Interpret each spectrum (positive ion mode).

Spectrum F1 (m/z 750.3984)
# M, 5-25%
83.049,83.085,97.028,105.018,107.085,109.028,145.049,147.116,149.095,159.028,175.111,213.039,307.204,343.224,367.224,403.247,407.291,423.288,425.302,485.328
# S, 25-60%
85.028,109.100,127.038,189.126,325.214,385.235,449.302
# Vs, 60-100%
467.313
C39H60NO13+; most likely C39H56O13 as [M+NH4]+. No structure assigned. Estimated probability 0.81. It comes off at 4.3 min.
Candidates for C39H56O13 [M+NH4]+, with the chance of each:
CC(C)=CC1CC(C)(O)C2C(CC3(C)C4CC=C5C(CC(OC6OC(COC(=O)CC(=O)O)C(O)C(O)C6O)C(=O)C5(C)C)C4(C)C(=O)CC23C)O1 (in silico): 0.17
none of these: 0.83
Peaks:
485.328 C23H49O10+
467.313 C30H43O4+
449.302 C30H41O3+
425.302 C28H41O3+
423.288 C28H39O3+
407.291 C28H39O2+
385.235 C24H33O4+
367.224 C24H31O3+
343.224 C22H31O3+
325.214 C22H29O2+
307.204 C22H27O+
213.039 C9H9O6+
189.126 C13H17O+
175.111 C12H15O+
159.028 C6H7O5+
149.095 C10H13O+
147.116 C11H15+
145.049 C6H9O4+
127.038 C6H7O3+
109.100 C8H13+
109.028 C6H5O2+
107.085 C8H11+
105.018 C3H5O4+
97.028 C5H5O2+
85.028 C4H5O2+
83.085 C6H11+
83.049 C5H7O+

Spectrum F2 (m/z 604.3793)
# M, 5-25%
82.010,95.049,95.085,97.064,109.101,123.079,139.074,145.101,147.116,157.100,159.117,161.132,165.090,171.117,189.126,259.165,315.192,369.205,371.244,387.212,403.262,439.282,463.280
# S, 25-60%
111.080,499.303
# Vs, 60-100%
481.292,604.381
The ion is C34H54NO8+. Class: Steroids and steroid derivatives. Estimated probability 0.98. It comes off at 4.3 min.
Peaks:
604.381 precursor
499.303 C30H43O6+
439.282 C28H39O4+
315.192 C20H27O3+
189.126 C13H17O+
165.090 C10H13O2+
161.132 C12H17+
159.117 C12H15+
157.100 C12H13+
147.116 C11H15+
145.101 C11H13+
139.074 C8H11O2+
123.079 C8H11O+
111.080 C7H11O+
109.101 C8H13+
97.064 C6H9O+
95.085 C7H11+
95.049 C6H7O+

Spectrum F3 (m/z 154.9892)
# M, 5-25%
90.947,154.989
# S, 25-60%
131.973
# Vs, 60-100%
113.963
Likely inorganic or metal-containing ion. Estimated probability 0.80. It comes off at 4.5 min.

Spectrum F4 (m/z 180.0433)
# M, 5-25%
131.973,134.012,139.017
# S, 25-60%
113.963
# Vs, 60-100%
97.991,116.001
Likely calcium adduct ion: CaC6H10N3O+. Estimated probability 0.79. It comes off at 4.6 min.

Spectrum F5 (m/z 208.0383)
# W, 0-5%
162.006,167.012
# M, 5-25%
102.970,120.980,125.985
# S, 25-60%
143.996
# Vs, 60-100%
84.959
Likely calcium adduct ion: CaC7H10N3O2+. Estimated probability 0.80. It comes off at 4.7 min.

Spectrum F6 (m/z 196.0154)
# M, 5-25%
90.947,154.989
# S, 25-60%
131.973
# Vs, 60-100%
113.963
Likely inorganic or metal-containing ion. Estimated probability 0.80. It comes off at 4.9 min.

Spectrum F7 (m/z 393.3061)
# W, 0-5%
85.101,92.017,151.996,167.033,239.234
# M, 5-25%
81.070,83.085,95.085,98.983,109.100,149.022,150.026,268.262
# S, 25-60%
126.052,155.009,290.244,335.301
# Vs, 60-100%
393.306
[M+Na]+ of C21H42N2O3; probably Myristamidopropyl betaine, CCCCCCCCCCCCCC(=O)NCCC[N+](C)(C)CC(=O)[O-] or a near isomer. Estimated probability 0.73. It comes off at 4.9 min.
Candidates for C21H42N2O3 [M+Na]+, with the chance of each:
Myristamidopropyl betaine, CCCCCCCCCCCCCC(=O)NCCC[N+](C)(C)CC(=O)[O-]: 0.73
none of these: 0.27
Peaks:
393.306 precursor
335.301 C19H40N2NaO+
290.244 C17H33NNaO+
268.262 C17H34NO+
239.234 C16H31O+
126.052 C4H9NNaO2+
109.100 C8H13+
95.085 C7H11+
85.101 C6H13+
83.085 C6H11+
81.070 C6H9+

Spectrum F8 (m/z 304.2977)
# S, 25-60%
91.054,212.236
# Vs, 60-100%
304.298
[M]+ of C21H38N: Benzododecinium, CCCCCCCCCCCC[N+](C)(C)Cc1ccccc1, or an isomer much like it. Class: Benzene and substituted derivatives. Estimated probability 0.97. It comes off at 5.0 min.
Candidates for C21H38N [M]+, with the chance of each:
Benzododecinium, CCCCCCCCCCCC[N+](C)(C)Cc1ccccc1: 0.97
none of these: 0.03
Peaks:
304.298 precursor
212.236 C14H30N+
91.054 C7H7+

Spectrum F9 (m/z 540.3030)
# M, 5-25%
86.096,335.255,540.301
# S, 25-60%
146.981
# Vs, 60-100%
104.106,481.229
C26H48NNaO7P+; most likely C26H48NO7P as [M+Na]+. No structure assigned. Class: Glycerophospholipids. Estimated probability 0.98. It comes off at 5.0 min.
Peaks:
540.301 precursor
481.229 C23H39NaO7P+
335.255 C21H35O3+
146.981 C2H5NaO4P+
104.106 C5H14NO+
86.096 C5H12N+

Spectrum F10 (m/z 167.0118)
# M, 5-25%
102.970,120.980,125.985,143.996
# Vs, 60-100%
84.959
Likely inorganic or metal-containing ion. Estimated probability 0.80. It comes off at 5.1 min.

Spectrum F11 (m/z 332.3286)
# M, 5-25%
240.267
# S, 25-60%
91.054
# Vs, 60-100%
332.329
[M]+ of C23H42N: Benzyl-dimethyl-tetradecylammonium, CCCCCCCCCCCCCC[N+](C)(C)Cc1ccccc1, or an isomer much like it. Class: Benzene and substituted derivatives. Estimated probability 0.97. It comes off at 5.2 min.
Candidates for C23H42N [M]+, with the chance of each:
Benzyl-dimethyl-tetradecylammonium, CCCCCCCCCCCCCC[N+](C)(C)Cc1ccccc1: 0.97
none of these: 0.03
Peaks:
332.329 precursor
240.267 C16H34N+
91.054 C7H7+

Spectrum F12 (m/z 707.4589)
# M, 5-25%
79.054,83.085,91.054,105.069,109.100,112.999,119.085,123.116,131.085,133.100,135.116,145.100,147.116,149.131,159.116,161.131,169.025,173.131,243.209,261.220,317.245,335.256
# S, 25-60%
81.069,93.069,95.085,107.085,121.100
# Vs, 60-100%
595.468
C38H69NaO8P+; most likely C38H69O8P as [M+Na]+. No structure assigned. This ion alone may not settle the call. Estimated probability 0.72. It comes off at 5.2 min.
Peaks:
335.256 C21H35O3+
317.245 C21H33O2+
261.220 C18H29O+
243.209 C18H27+
173.131 C13H17+
161.131 C12H17+
159.116 C12H15+
149.131 C11H17+
147.116 C11H15+
145.100 C11H13+
135.116 C10H15+
133.100 C10H13+
131.085 C10H11+
123.116 C9H15+
121.100 C9H13+
119.085 C9H11+
109.100 C8H13+
107.085 C8H11+
105.069 C8H9+
95.085 C7H11+
93.069 C7H9+
91.054 C7H7+
83.085 C6H11+
81.069 C6H9+
79.054 C6H7+

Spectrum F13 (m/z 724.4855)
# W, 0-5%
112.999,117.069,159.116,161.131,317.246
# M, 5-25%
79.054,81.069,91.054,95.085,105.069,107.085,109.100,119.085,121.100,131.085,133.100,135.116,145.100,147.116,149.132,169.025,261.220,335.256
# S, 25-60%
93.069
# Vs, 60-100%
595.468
Best ion formula, uncertain: C40H71NO8P+. Estimated probability 0.86. It comes off at 5.3 min.
Peaks:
335.256 C21H35O3+
317.246 C21H33O2+
261.220 C18H29O+
169.025 C4H10O5P+
161.131 C12H17+
159.116 C12H15+
149.132 C11H17+
147.116 C11H15+
145.100 C11H13+
135.116 C10H15+
133.100 C10H13+
131.085 C10H11+
121.100 C9H13+
119.085 C9H11+
117.069 C9H9+
112.999 CH6O4P+
109.100 C8H13+
107.085 C8H11+
105.069 C8H9+
95.085 C7H11+
93.069 C7H9+
91.054 C7H7+
81.069 C6H9+
79.054 C6H7+

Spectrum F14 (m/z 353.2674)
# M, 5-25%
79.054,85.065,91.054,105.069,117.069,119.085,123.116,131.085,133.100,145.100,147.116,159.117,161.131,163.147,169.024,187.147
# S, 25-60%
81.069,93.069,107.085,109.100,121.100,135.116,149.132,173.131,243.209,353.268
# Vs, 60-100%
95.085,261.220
A weak lead: MG 18:3, C21H36O4, [M+H]+. Estimated probability 0.57. It comes off at 5.4 min.
Peaks:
353.268 precursor
261.220 C18H29O+
243.209 C18H27+
187.147 C14H19+
173.131 C13H17+
163.147 C12H19+
161.131 C12H17+
159.117 C12H15+
149.132 C11H17+
147.116 C11H15+
145.100 C11H13+
135.116 C10H15+
133.100 C10H13+
131.085 C10H11+
123.116 C9H15+
121.100 C9H13+
119.085 C9H11+
117.069 C9H9+
109.100 C8H13+
107.085 C8H11+
105.069 C8H9+
95.085 C7H11+
93.069 C7H9+
91.054 C7H7+
85.065 C5H9O+
81.069 C6H9+
79.054 C6H7+

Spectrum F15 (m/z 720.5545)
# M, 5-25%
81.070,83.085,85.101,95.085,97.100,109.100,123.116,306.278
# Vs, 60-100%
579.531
By mass alone: 123.116 C9H15+, 109.100 C8H13+, 97.100 C7H13+, 95.085 C7H11+, 85.101 C6H13+, 83.085 C6H11+, 81.070 C6H9+. Tentative formulas, best first: C39H78NO10+ (90% of fragment height). It comes off at 5.4 min.

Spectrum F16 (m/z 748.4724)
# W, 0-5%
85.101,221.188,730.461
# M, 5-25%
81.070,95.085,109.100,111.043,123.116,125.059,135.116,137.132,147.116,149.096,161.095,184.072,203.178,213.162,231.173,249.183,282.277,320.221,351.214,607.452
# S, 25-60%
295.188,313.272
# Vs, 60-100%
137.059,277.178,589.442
Best ion formula, uncertain: C38H71NO11P+. Estimated probability 0.52. It comes off at 5.4 min.
Peaks:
730.461 C38H69NO10P+
607.452 C36H63O7+
589.442 C36H61O6+
351.214 C20H31O5+
320.221 C19H30NO3+
313.272 C19H37O3+
295.188 C17H27O4+
282.277 C18H36NO+
277.178 C17H25O3+
249.183 C16H25O2+
231.173 C16H23O+
221.188 C15H25O+
213.162 C16H21+
203.178 C15H23+
184.072 C5H15NO4P+
161.095 C11H13O+
149.096 C10H13O+
147.116 C11H15+
137.132 C10H17+
137.059 C8H9O2+
135.116 C10H15+
125.059 C7H9O2+
123.116 C9H15+
111.043 C6H7O2+
109.100 C8H13+
95.085 C7H11+
85.101 C6H13+
81.070 C6H9+

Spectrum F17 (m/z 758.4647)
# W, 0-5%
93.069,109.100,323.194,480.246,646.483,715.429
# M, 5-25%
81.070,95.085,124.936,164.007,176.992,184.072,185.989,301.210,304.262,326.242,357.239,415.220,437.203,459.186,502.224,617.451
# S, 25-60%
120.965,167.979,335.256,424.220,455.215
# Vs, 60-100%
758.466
Best ion formula, uncertain: C41H70NNaO8P+. Class: Glycerophospholipids. This ion alone may not settle the call. Estimated probability 0.88. It comes off at 5.4 min.
Peaks:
758.466 precursor
459.186 C23H33NaO6P+
437.203 C21H35NaO6P+
424.220 C20H36NNaO5P+
335.256 C21H35O3+
304.262 C20H34NO+
176.992 C3H7NaO5P+
164.007 C2H8NNaO4P+
109.100 C8H13+
95.085 C7H11+
93.069 C7H9+
81.070 C6H9+

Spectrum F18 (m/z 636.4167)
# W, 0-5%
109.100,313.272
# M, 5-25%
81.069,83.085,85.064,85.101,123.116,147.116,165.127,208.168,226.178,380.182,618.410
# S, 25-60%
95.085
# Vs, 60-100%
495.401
A weak lead: PE 27:1;O, C32H62NO9P, [M+H]+. Estimated probability 0.71. It comes off at 5.5 min.
Peaks:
618.410 C32H61NO8P+
495.401 C30H55O5+
380.182 C16H31NO7P+
313.272 C19H37O3+
226.178 C13H24NO2+
208.168 C13H22NO+
165.127 C11H17O+
147.116 C11H15+
123.116 C9H15+
109.100 C8H13+
95.085 C7H11+
85.101 C6H13+
85.064 C5H9O+
83.085 C6H11+
81.069 C6H9+

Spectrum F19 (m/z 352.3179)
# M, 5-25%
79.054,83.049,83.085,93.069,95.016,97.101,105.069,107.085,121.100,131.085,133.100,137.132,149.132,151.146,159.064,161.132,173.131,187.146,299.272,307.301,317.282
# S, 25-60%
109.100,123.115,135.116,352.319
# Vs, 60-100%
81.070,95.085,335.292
A weak lead: FA 22:3, C22H38O2, [M+NH4]+. Estimated probability 0.54. It comes off at 5.5 min.
Peaks:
352.319 precursor
335.292 C22H39O2+
317.282 C22H37O+
299.272 C22H35+
187.146 C14H19+
173.131 C13H17+
161.132 C12H17+
151.146 C11H19+
149.132 C11H17+
137.132 C10H17+
135.116 C10H15+
133.100 C10H13+
131.085 C10H11+
123.115 C9H15+
121.100 C9H13+
109.100 C8H13+
107.085 C8H11+
105.069 C8H9+
97.101 C7H13+
95.085 C7H11+
93.069 C7H9+
83.085 C6H11+
83.049 C5H7O+
81.070 C6H9+
79.054 C6H7+

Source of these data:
Source: Cucumis melo
Mass spectrometer: Q Exactive
Study design: Melon seeds were treated with Bacillus subtilis or purified extracellular matrix components (TasA, fengycin) and the metabolome of the resulting radicles was profiled by untargeted LC-MS/MS. The design compares treated radicles with water-treated controls.
Treatment: TasA
Material: seed radicle
Dataset: Bacterized roots 3 (missing samples)
Keywords: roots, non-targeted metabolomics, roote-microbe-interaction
